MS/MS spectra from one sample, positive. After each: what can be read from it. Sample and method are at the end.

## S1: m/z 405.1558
pk 149.0602 100 C9H9O2+
pk 209.0808 70 C11H13O4+
pk 177.0557 63 C10H9O3+
pk 121.0647 61 C8H9O+
pk 106.0415 55
pk 137.0593 41 C8H9O2+
pk 151.0396 34 C8H7O3+
pk 153.0900 27 C9H13O2+
pk 181.0849 26 C10H13O3+
pk 151.0771 20 C9H11O2+
pk 105.0452 17
pk 150.0626 15
pk 167.0715 15 C9H11O3+
pk 210.0878 15
pk 134.0349 14
pk 146.0323 13
pk 154.0546 12
pk 148.0502 12
Result: Best ion formula, uncertain: C21H25O8+. Observed at 2.5 min.
Structure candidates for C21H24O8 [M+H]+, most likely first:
Mallotophenone, COc1c(C)c(O)c(C(C)=O)c(O)c1Cc1c(O)c(C(C)=O)c(O)c(C)c1OC 0.34
CCCC(=O)c1c(O)cc(O)c(CC2=C(O)C(C)(C)C(=O)C(C(C)=O)=C2O)c1O 0.10
something else 0.56

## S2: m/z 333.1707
pk 333.1690 100 C19H25O5+ (precursor)
pk 259.0963 98 C15H15O4+ (loss of C4H10O)
pk 273.1104 98 C16H17O4+ (loss of C3H8O)
pk 315.1600 52 C19H23O4+ (loss of H2O)
pk 241.0870 50
pk 255.0973 36
pk 226.0616 35
pk 174.0683 23
pk 212.0851 22
pk 179.0871 18 C14H11+
pk 223.0765 18
pk 213.0869 15
pk 243.0952 15
pk 240.0777 15
pk 142.0769 14
pk 242.0927 14
pk 189.0490 13
pk 215.0696 13 C13H11O3+
Result: Ion C19H25O5+, likely [M+H]+ of C19H24O5; structure open. Observed at 3.1 min.

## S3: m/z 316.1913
pk 316.1916 100 C19H26NO3+ (precursor)
pk 135.0436 54 C8H7O2+
pk 231.1009 9 C14H15O3+ (loss of C5H11N)
pk 138.0921 9 C8H12NO+
pk 187.0771 6 C12H11O2+
pk 131.0500 5 C9H7O+
pk 173.1026 4
pk 139.0335 4
pk 136.0474 4
pk 281.8832 4
pk 98.0990 4
pk 112.0789 3
pk 133.0752 3
pk 105.0461 3
pk 155.0572 3
pk 84.0459 3 C4H6NO+
pk 275.1167 3
pk 140.1086 2 C8H14NO+
Result: Ion C19H26NO3+, likely [M+H]+ of C19H25NO3; structure open. Observed at 3.9 min.

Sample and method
Instrument: Maxis II HD Bruker q-TOF
Run type: standard
Material: 2-(4-hydroxyphenyl)acetic acid
Data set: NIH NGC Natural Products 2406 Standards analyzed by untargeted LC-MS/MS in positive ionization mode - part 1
